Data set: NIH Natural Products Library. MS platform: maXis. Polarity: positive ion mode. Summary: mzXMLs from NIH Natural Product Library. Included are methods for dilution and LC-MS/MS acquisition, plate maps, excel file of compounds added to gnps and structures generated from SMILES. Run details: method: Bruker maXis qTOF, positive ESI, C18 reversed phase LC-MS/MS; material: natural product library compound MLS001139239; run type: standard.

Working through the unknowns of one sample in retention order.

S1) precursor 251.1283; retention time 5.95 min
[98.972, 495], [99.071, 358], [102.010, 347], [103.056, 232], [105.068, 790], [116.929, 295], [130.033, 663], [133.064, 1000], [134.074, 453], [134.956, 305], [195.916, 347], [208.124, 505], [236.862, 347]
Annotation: Ion formula probably C14H19O4+. This scan alone may not settle the call. Some main peaks are unassigned, so the spectrum may be mixed.

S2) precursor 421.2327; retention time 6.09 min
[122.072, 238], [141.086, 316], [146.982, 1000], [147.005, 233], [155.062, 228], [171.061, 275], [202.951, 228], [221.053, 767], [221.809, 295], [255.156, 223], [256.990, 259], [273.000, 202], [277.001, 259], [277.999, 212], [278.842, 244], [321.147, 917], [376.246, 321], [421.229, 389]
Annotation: [M+Na]+ of C18H39O7P; best candidate, uncertain: Tri(butoxyethyl)phosphate, CCCCOCCOP(=O)(OCCOCCCC)OCCOCCCC.

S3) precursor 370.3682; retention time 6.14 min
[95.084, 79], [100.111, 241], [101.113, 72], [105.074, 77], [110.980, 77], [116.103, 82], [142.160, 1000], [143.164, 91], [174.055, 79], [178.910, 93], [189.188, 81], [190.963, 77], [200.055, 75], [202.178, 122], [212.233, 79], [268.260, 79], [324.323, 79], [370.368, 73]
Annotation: Ion formula probably C23H48NO2+.
Fragment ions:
95.084 C7H11+
100.111 C6H14N+
142.160 C9H20N+
370.368 C23H48NO2+ (precursor)

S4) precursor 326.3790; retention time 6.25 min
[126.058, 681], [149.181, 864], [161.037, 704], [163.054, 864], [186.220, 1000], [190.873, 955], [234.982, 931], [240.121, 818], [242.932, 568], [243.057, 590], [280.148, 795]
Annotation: Ion formula probably C22H48N+. This scan alone may not settle the call. Some main peaks are unassigned, so the spectrum may be mixed.

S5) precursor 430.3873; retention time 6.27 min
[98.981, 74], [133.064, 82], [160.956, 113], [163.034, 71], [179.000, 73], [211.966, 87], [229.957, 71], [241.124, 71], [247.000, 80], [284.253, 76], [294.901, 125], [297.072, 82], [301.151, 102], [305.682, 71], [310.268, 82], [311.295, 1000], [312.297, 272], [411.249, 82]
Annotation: Ion formula probably C25H52NO4+.
Fragment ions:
133.064 C9H9O+
311.295 C20H39O2+

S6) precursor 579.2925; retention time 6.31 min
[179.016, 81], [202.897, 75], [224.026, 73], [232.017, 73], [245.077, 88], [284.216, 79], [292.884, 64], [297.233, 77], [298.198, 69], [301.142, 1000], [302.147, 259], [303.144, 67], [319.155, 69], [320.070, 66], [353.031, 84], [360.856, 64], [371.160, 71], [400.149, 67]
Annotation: Ion formula probably C32H44NaO8+. This scan alone may not settle the call.
Fragment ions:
179.016 C3H8NaO7+
245.077 C12H14NaO4+
353.031 C16H10NaO8+
371.160 C23H24NaO3+

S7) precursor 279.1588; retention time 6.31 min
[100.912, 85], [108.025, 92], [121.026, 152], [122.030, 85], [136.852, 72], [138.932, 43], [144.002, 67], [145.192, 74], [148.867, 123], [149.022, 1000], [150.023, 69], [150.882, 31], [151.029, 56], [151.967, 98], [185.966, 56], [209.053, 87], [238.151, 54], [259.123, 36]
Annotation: Ion C16H23O4+, likely [M+H]+ of C16H22O4; structure open. Likely class: Benzene and substituted derivatives.
Fragment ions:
149.022 C8H5O3+
Possible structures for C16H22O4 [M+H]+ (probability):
0.30 Dibutyl phthalate, CCCCOC(=O)c1ccccc1C(=O)OCCCC
0.04 Diisobutyl phthalate, CC(C)COC(=O)c1ccccc1C(=O)OCC(C)C
0.66 none of these

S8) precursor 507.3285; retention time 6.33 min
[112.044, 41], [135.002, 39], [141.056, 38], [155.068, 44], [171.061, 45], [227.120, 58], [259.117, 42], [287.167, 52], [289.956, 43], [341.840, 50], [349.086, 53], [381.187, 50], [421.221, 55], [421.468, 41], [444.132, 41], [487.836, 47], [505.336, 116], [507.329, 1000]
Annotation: Ion formula probably C29H47O7+. This scan alone may not settle the call.

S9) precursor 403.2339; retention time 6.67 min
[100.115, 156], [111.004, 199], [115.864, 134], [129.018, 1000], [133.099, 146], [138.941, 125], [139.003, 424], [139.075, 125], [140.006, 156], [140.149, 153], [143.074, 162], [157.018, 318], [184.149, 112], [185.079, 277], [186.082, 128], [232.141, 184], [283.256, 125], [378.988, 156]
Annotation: Ion formula probably C20H35O8+. Some main peaks are unassigned, so the spectrum may be mixed.

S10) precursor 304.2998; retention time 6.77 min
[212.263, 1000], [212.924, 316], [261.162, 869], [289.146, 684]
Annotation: The ion is C21H38N+. This scan alone may not settle the call. Some main peaks are unassigned, so the spectrum may be mixed.

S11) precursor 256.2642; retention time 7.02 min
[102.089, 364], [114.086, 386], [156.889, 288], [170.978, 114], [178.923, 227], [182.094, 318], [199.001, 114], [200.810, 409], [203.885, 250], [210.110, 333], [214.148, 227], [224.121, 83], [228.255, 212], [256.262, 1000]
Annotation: Ion formula probably C16H34NO+. This scan alone may not settle the call. Some main peaks are unassigned, so the spectrum may be mixed.

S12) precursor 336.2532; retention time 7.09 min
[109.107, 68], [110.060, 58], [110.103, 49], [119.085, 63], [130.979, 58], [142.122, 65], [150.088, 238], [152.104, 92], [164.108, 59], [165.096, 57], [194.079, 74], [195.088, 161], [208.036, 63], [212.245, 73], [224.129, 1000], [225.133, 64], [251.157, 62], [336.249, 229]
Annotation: Ion C20H34NO3+, likely [M+H]+ of C20H33NO3; structure open.
Fragment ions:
110.060 C6H8NO+
119.085 C9H11+
142.122 C8H16NO+
164.108 C10H14NO+
224.129 C12H18NO3+

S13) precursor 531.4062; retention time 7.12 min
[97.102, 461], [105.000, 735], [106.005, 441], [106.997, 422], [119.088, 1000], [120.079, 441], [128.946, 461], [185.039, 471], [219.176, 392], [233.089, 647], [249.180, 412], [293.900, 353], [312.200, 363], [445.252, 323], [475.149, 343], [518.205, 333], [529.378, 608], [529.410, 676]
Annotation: Fragments with one fitting formula: 97.102 C7H13+. No confident formula. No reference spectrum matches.

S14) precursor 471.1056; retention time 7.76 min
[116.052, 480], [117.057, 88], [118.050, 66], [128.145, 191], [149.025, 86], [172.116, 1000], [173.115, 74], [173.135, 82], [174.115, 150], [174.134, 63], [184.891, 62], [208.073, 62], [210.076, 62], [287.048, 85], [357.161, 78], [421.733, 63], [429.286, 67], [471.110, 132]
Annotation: Fragments with one fitting formula: 128.145 C8H18N+, 118.050 C4H8NO3+. Candidate ion formulas, none certain: C19H23N2O10S+ 0.23. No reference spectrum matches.

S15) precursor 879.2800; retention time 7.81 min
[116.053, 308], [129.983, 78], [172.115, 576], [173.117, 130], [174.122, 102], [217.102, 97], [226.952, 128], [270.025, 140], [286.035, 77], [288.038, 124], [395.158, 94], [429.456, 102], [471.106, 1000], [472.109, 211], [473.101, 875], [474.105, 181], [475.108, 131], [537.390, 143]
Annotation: No confident formula. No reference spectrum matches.

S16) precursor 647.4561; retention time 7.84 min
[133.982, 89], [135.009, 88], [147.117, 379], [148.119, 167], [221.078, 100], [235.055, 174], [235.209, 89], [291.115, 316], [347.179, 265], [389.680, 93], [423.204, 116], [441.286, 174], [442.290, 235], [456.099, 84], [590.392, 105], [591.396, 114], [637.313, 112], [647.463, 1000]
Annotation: Ion formula probably C42H64O3P+. This scan alone may not settle the call.

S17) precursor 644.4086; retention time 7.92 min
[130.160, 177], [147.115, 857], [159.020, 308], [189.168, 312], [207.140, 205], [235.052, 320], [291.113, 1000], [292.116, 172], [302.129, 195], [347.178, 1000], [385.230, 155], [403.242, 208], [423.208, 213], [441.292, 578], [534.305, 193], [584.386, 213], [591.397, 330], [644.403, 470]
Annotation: Mass differences fit C2H4O2 to 584.386. Fragments with one fitting formula: 130.160 C8H20N+. No confident formula. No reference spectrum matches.

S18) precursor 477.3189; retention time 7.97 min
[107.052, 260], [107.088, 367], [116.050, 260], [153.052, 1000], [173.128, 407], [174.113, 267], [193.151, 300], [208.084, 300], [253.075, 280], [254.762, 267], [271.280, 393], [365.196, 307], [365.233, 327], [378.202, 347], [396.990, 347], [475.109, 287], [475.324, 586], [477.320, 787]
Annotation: Ion formula probably C26H46NaO6+. This scan alone may not settle the call. Some main peaks are unassigned, so the spectrum may be mixed.

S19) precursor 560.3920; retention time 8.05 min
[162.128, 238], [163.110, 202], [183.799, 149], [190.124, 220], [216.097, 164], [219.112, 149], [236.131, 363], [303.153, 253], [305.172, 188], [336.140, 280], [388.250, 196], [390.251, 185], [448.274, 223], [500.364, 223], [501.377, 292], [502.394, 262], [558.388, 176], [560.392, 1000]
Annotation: Ion C31H55NNaO6+, likely [M+Na]+ of C31H55NO6; structure open. This scan alone may not settle the call.
Fragment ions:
162.128 C11H16N+
163.110 C9H16NaO+
190.124 C12H16NO+
236.131 C13H18NO3+
305.172 C16H26NaO4+
336.140 C15H23NNaO6+
388.250 C21H35NNaO4+
448.274 C23H39NNaO6+
502.394 C31H52NO4+ (loss of H3NaO2)

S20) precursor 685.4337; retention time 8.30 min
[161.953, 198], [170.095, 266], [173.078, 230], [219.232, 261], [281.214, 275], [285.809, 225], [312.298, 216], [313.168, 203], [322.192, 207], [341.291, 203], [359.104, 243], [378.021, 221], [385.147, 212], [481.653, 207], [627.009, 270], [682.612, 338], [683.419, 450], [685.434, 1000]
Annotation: The ion is C42H63NaO4P+. This ion alone may not settle the call.

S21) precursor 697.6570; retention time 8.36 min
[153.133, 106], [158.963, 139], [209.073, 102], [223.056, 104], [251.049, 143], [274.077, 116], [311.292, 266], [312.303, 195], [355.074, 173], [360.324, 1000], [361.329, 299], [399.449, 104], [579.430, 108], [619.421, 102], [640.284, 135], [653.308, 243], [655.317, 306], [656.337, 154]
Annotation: The ion is C44H86N2NaO2+. This ion alone may not settle the call.

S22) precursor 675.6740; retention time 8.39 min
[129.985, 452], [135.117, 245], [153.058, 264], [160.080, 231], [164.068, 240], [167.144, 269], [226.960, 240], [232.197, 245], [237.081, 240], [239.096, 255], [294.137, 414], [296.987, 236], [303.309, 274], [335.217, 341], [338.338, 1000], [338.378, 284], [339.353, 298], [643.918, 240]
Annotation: Ion formula probably C44H87N2O2+. This scan alone may not settle the call.

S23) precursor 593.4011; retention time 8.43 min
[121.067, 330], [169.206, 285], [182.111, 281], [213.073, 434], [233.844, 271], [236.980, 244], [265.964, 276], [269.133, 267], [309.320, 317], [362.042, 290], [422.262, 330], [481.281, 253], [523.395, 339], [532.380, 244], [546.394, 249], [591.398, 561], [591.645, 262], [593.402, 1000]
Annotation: The ion is C32H58NaO8+. This scan alone may not settle the call.

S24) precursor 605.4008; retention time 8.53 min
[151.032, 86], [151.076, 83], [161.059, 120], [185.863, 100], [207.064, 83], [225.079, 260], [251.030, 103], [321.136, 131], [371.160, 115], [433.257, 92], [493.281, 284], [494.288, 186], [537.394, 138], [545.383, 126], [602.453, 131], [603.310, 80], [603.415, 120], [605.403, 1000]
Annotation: Ion formula probably C33H58NaO8+. This scan alone may not settle the call.

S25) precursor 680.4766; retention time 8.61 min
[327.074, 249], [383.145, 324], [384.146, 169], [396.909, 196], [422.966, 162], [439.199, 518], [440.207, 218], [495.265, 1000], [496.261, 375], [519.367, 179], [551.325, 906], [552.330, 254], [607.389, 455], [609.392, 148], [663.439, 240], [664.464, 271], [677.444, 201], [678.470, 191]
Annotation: The ion is C42H67NO4P+. This ion alone may not settle the call.
